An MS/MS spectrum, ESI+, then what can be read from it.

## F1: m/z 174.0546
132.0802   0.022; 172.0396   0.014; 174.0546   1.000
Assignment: Ion formula C10H8NO2+; adduct and structure open. A better scan would help confirm this. Eluted at 2.0 min.

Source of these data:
Sample origin: Mus musculus
Acquired on: Q Exactive
Preparation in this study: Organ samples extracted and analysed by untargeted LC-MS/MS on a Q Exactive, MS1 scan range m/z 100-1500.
Material: heart
Sex: female
Project: ABX 3D Mouse Plates 22-28
MassIVE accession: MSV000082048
